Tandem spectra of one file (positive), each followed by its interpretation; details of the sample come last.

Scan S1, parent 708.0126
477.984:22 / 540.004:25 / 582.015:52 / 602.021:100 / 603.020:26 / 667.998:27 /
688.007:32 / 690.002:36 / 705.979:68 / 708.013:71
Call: Neutral losses: H2O to 690.002, HF to 688.007. tR 0.3 min.

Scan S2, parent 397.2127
115.959:10 / 126.093:14 / 160.071:6 / 166.085:8 = C9H12NO2+ / 198.091:8 = C13H12NO+ / 199.097:9 = C10H15O4+ /
254.120:7 / 272.127:100 = C16H18NO3+ / 273.130:19 / 331.954:7
Call: Likely formula C23H28N2O4 ([M+H]+, ion C23H29N2O4+). Confidence 0.79. tR 5.0 min.

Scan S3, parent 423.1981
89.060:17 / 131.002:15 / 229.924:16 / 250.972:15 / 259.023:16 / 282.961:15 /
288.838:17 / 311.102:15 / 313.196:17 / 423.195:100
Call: Tentative composition C20H32NaO8+. Another ion of the same compound would help confirm this. Much of the strong signal is not assigned to this ion. tR 5.9 min.

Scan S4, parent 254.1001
87.045:92 = C4H7O2+ / 88.050:9 / 95.026:9 / 110.071:18 / 112.076:15 = C6H10NO+ / 128.031:11 = C3H7NNaO3+ /
128.940:8 / 150.880:8 / 169.019:8 / 172.096:100 = C8H14NO3+ (C2H3NaO2 lost)
Call: Tentative composition C10H17NNaO5+. Confidence 0.59. tR 3.1 min.
Ranked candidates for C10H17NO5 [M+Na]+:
  2-[acetyl(2-acetyloxyethyl)amino]ethyl acetate, CC(=O)OCCN(CCOC(C)=O)C(C)=O: 40%
  something else: 60%

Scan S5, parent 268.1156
87.044:73 = C4H7O2+ / 101.060:100 = C5H9O2+ / 112.075:6 = C6H10NO+ / 134.058:8 = C6H9NNaO+ / 156.992:8 / 161.022:6 /
172.097:21 = C8H14NO3+ (C3H5NaO2 lost) / 186.113:44 = C9H16NO3+ (C2H3NaO2 lost) / 187.116:10 / 189.938:6
Call: Tentative composition C11H19NNaO5+. Another ion of the same compound would help confirm this. Confidence 0.83. tR 3.7 min.

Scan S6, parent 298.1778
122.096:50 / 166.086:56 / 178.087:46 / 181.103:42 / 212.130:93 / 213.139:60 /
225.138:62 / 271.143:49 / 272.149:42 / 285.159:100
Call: Low-mass fragments fit 122.096 C8H12N+. tR 4.4 min.

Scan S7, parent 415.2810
95.086:24 = C7H11+ / 119.087:25 / 135.113:23 / 147.116:29 = C11H15+ / 159.113:21 / 207.138:21 = C13H19O2+ /
339.270:21 = C24H35O+ (H5NaO3 lost) / 357.279:35 = C24H37O2+ (H3NaO2 lost) / 413.265:94 / 415.279:100 = C24H40NaO4+ (precursor)
Call: Composition C24H40NaO4+; not identified further. Class: Steroids and steroid derivatives. Confidence 0.96. tR 5.7 min.

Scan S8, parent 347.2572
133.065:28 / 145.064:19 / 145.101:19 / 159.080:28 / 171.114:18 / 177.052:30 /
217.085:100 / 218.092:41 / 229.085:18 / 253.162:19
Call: Tentative composition C22H35O3+. Much of the strong signal is not assigned to this ion. tR 5.2 min.

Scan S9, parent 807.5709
97.027:5 / 357.274:9 = C22H38NaO2+ / 413.264:62 = C24H38NaO4+ / 414.268:22 / 415.281:100 / 416.285:28 /
431.272:8 / 432.213:5 / 449.247:10 = C23H38NaO7+ / 449.254:5 = C25H37O7+
Call: Tentative composition C48H80NaO8+. Confidence 0.77. tR 5.7 min.

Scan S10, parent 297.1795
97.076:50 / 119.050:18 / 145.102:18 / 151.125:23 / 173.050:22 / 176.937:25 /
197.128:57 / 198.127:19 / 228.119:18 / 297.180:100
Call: Tentative composition C15H25N2O4+. This scan alone may not settle the call. Much of the strong signal is not assigned to this ion. tR 3.0 min.

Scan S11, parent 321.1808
108.081:100 = C7H10N+ / 118.946:15 / 126.091:48 = C7H12NO+ / 136.076:100 = C8H10NO+ / 150.091:83 = C9H12NO+ / 160.074:14 = C10H10NO+ /
168.103:75 = C9H14NO2+ / 178.085:37 = C10H12NO2+ / 196.096:22 = C10H14NO3+ / 233.163:17 = C14H21N2O+ (C3H4O3 lost)
Call: Likely formula C17H24N2O4 ([M+H]+, ion C17H25N2O4+). Confidence 0.86. tR 4.3 min.

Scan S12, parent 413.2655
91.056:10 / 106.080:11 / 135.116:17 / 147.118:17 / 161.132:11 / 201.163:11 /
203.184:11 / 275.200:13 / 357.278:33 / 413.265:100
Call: Composition C24H38NaO4+; not identified further. This scan alone may not settle the call. tR 5.8 min.

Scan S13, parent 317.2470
119.086:42 = C9H11+ / 121.101:36 = C9H13+ / 131.086:35 = C10H11+ / 145.101:36 = C11H13+ / 147.118:47 / 149.132:49 = C11H17+ /
161.133:38 = C12H17+ / 175.147:37 = C13H19+ / 299.240:40 / 317.248:100 = C21H33O2+ (precursor)
Call: Likely formula C21H32O2 ([M+H]+, ion C21H33O2+). Confidence 0.84. tR 5.6 min.
Ranked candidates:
  5beta-pregnan-3,20-dione, CC(=O)C1CCC2C3CCC4CC(=O)CCC4(C)C3CCC12C as [M+H]+: 30%
  CC12CCC(O)CC1CCC1C2CCC23CCC(=O)C2CCC13 as [M+H]+: 6%
  3alpha,12alpha-Dihydroxy-5beta-pregnan-20-one, CC(=O)C1CCC2C3CCC4CC(O)CCC4(C)C3CC(O)C12C as [M+H-H2O]+: 6%
  Aglawone, CC=C1C(=O)CC2C3CCC4CC(O)CCC4(C)C3CCC12C as [M+H]+: 4%
  CC(=O)C1(O)CCC2C3CCC4CC(O)CCC4(C)C3CCC21C as [M+H-H2O]+: 4%
  something else: 50%

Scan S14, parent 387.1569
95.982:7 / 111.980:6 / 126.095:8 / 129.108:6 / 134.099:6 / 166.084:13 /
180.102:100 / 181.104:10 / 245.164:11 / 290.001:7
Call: Not annotated. tR 4.0 min.

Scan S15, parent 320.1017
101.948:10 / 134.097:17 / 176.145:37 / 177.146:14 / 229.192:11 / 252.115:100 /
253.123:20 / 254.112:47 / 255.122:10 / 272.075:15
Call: Low-mass fragments fit 134.097 C9H12N+. tR 6.0 min.

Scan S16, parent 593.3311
134.095:4 / 166.088:11 / 344.169:5 / 345.181:64 = C19H25N2O4+ / 346.182:14 / 468.249:95 /
469.251:26 / 470.263:52 = C26H36N3O5+ / 471.267:12 / 593.331:100
Call: Tentatively Urobilinogen, CCC1=C(C)C(Cc2[nH]c(Cc3[nH]c(CC4NC(=O)C(C)=C4CC)c(C)c3CCC(=O)O)c(CCC(=O)O)c2C)NC1=O (C33H44N4O6, [M+H]+). Class: Tetrapyrroles and derivatives. Confidence 0.57. tR 4.4 min.
Ranked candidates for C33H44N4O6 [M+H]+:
  Urobilinogen, CCC1=C(C)C(Cc2[nH]c(Cc3[nH]c(CC4NC(=O)C(C)=C4CC)c(C)c3CCC(=O)O)c(CCC(=O)O)c2C)NC1=O: 57%
  CCC=C(C)C(Cc1[nH]c(C=C2N=C(CC3NC(=O)C(C)=C3CC)C(C)=C2CCC(=O)O)c(CCC(=O)O)c1C)NC=O: 4%
  CCC1=C(C)C(Cc2[nH]c(Cc3[nH]c(CC4NC(=O)C(CC)=C4C)c(C)c3CCC(=O)O)c(CCC(=O)O)c2C)NC1=O: 4%
  something else: 35%

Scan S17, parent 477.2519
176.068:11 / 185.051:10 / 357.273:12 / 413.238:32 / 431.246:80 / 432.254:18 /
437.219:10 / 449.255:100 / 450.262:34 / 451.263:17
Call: Neutral losses: CO to 449.255, CH2O2 to 431.246, CH2O2 + H2O to 413.238. tR 5.7 min.

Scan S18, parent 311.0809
92.050:12 = C6H6N+ / 108.045:49 = C6H6NO+ / 154.062:14 = C6H8N3O2+ / 156.011:27 = C6H6NO2S+ / 156.077:100 = C6H10N3O2+ / 157.082:10 /
173.058:10 / 218.023:13 = C6H8N3O4S+ (C6H7N lost) / 245.103:17 = C12H13N4O2+ (H2O2S lost) / 311.081:17 = C12H15N4O4S+ (precursor)
Call: Likely Sulfadimethoxine, COc1cc(NS(=O)(=O)c2ccc(N)cc2)nc(OC)n1 (C12H14N4O4S, [M+H]+). Class: Benzene and substituted derivatives. Confidence 0.78. tR 4.3 min.
Ranked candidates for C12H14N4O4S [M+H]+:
  Sulfadimethoxine, COc1cc(NS(=O)(=O)c2ccc(N)cc2)nc(OC)n1: 78%
  sulphamoprine, COc1cc(OC)nc(NS(=O)(=O)c2ccc(N)cc2)n1: 9%
  Sulfadoxine, COc1ncnc(NS(=O)(=O)c2ccc(N)cc2)c1OC: 5%
  something else: 8%

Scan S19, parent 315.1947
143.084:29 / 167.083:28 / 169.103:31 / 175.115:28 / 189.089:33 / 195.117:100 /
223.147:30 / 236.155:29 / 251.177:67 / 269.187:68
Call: Composition C20H27O3+; not identified further. tR 5.0 min.

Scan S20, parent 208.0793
137.029:16 / 152.013:11 / 165.025:100 / 178.032:69 = C9H8NOS+ (C2H6 lost) / 179.035:20 / 180.029:16 /
191.085:11 / 192.048:40 = C10H10NOS+ (CH4 lost) / 193.053:41 / 208.079:85 = C11H14NOS+ (precursor)
Call: Likely formula C11H13NOS ([M+H]+, ion C11H14NOS+). This scan alone may not settle the call. Confidence 0.72. tR 5.5 min.

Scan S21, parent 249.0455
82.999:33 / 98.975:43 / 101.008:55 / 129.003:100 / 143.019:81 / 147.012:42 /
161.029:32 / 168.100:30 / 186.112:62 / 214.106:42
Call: Not annotated. tR 0.3 min.

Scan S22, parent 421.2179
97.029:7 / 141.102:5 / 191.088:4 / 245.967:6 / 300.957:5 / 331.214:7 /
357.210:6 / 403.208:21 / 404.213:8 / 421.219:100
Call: Neutral losses: H2O to 403.208. tR 2.9 min.

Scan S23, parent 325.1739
122.062:10 / 136.076:55 = C8H10NO+ / 147.068:10 / 164.071:100 = C9H10NO2+ / 165.075:25 / 171.073:9 /
190.130:9 / 203.116:10 = C12H15N2O+ / 251.076:9 / 296.162:10
Call: Tentative composition C16H25N2O5+. This spectrum alone may not be enough to confirm it. Confidence 0.71. tR 3.6 min.

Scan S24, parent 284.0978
88.016:6 / 89.058:6 = C4H9O2+ / 109.064:6 = C7H9O+ / 135.030:31 / 136.035:8 / 136.988:8 /
152.057:100 = C5H6N5O+ / 153.043:10 / 153.059:12 / 190.017:6
Call: Likely formula C10H13N5O5 ([M+H]+, ion C10H14N5O5+). Class: Purine nucleosides. Confidence 0.82. tR 0.9 min.
Ranked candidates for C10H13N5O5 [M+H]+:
  Guanosine, Nc1nc2c(ncn2C2OC(CO)C(O)C2O)c(=O)[nH]1: 8%
  7-beta-Ribofuranosylguanine, Nc1nc2ncn(C3OC(CO)C(O)C3O)c2c(=O)[nH]1: 5%
  Crotonoside, Nc1nc(O)nc2c1ncn2C1OC(CO)C(O)C1O: 3%
  something else: 84%

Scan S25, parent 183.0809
77.038:21 = C6H5+ / 97.967:8 / 101.951:24 / 105.033:100 = C7H5O+ (C6H6 lost) / 105.943:7 / 106.036:23 /
116.973:7 / 123.099:9 / 126.967:9 / 147.039:10
Call: Tentatively Benzophenone, O=C(c1ccccc1)c1ccccc1 (C13H10O, [M+H]+). Class: Benzene and substituted derivatives. Confidence 0.58. tR 6.0 min.
Ranked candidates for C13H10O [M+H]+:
  Benzophenone, O=C(c1ccccc1)c1ccccc1: 58%
  something else: 42%

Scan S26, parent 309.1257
91.056:20 / 100.042:16 / 128.052:100 = C6H10NS+ / 136.079:22 = C5H14NOS+ / 150.052:18 / 169.113:14 /
174.059:52 = C7H12NO2S+ / 177.104:20 = C7H17N2OS+ / 224.140:17 / 284.022:14
Call: Likely benzylpenilloic acid, CC1(C)SC(CNC(=O)Cc2ccccc2)NC1C(=O)O (C15H20N2O3S, [M+H]+). Confidence 0.73. tR 3.7 min.
Ranked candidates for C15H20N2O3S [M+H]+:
  benzylpenilloic acid, CC1(C)SC(CNC(=O)Cc2ccccc2)NC1C(=O)O: 73%
  something else: 27%

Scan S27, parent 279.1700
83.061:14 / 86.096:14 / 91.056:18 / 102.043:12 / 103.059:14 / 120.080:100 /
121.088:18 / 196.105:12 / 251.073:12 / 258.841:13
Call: Likely formula C15H22N2O3 ([M+H]+, ion C15H23N2O3+). tR 3.4 min.

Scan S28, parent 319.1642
108.082:69 = C7H10N+ / 126.092:27 = C7H12NO+ / 132.085:24 / 134.063:18 / 136.075:83 = C8H10NO+ / 148.076:24 = C9H10NO+ /
150.090:100 = C9H12NO+ / 168.102:75 = C9H14NO2+ / 178.087:30 = C10H12NO2+ / 261.159:17 = C15H21N2O2+ (C2H2O2 lost)
Call: Tentative composition C17H23N2O4+. Confidence 0.54. tR 4.3 min.

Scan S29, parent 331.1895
133.064:28 = C9H9O+ / 145.067:40 / 159.080:100 = C11H11O+ / 195.116:25 = C15H15+ / 197.096:34 = C14H13O+ / 203.107:55 = C13H15O2+ /
239.141:35 = C17H19O+ (C3H8O3 lost) / 267.175:66 = C19H23O+ (CH2O2 + H2O lost) / 285.146:27 = C18H21O3+ (C2H6O lost) / 313.181:26 = C20H25O3+ (H2O lost)
Call: [M+H]+ of C20H26O4; probably 15-Hydroxy-7-oxodehydroabietic acid, CC(C)(O)c1ccc2c(c1)C(=O)CC1C(C)(C(=O)O)CCCC21C or a near isomer. Class: Prenol lipids. Confidence 0.70. tR 5.2 min.
Ranked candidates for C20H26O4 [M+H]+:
  15-Hydroxy-7-oxodehydroabietic acid, CC(C)(O)c1ccc2c(c1)C(=O)CC1C(C)(C(=O)O)CCCC21C: 44%
  CC(CO)c1ccc2c(c1)C(=O)CC1C(C)(C(=O)O)CCCC21C (in silico): 3%
  something else: 53%

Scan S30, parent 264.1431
87.032:18 / 88.041:13 / 99.042:15 / 108.049:27 / 114.985:12 / 128.112:19 /
157.075:12 / 182.116:25 = C10H16NO2+ (CH6O4 lost) / 200.127:100 = C10H18NO3+ (CH2O2 + H2O lost) / 246.132:12 = C11H20NO5+ (H2O lost)
Call: Tentative composition C11H22NO6+. This scan alone may not settle the call. Confidence 0.83. tR 0.7 min.

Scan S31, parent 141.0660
81.044:13 = C4H5N2+ (C2H4O2 lost) / 94.044:11 / 95.061:100 = C5H7N2+ (CH2O2 lost) / 96.068:38 / 97.967:17 / 111.027:11 /
113.010:14 / 121.040:17 / 123.054:20 = C6H7N2O+ (H2O lost) / 141.065:24 = C6H9N2O2+ (precursor)
Call: Likely formula C6H8N2O2 ([M+H]+, ion C6H9N2O2+). Confidence 0.89. tR 0.3 min.

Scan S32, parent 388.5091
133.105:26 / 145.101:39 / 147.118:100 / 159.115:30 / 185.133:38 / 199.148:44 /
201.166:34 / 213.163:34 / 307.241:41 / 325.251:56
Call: Low-mass fragments fit 145.101 C11H13+. tR 6.0 min.

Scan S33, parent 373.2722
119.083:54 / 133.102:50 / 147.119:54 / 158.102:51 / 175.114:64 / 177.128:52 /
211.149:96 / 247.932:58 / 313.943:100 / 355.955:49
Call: Tentative composition C24H37O3+. Much of the strong signal is not assigned to this ion. tR 4.8 min.

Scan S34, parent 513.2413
87.044:10 = C4H7O2+ / 101.060:21 = C5H9O2+ / 172.097:71 = C8H14NO3+ / 173.097:7 = C12H13O+ / 186.112:88 = C9H16NO3+ / 187.114:7 /
194.079:11 / 208.094:5 = C9H15NNaO3+ / 268.115:100 / 269.119:7
Call: Tentative composition C22H38N2NaO10+. Confidence 0.78. tR 3.7 min.

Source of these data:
Organisms in the study include: Homo sapiens, Rattus norvegicus
Mass spectrometer: maXis
Preparation in this study: Stool extracts, C18 reversed-phase UHPLC, Bruker maXis Impact QTOF, positive polarity LC-MS/MS.
Method: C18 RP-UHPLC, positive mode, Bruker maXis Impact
Material: stool
Data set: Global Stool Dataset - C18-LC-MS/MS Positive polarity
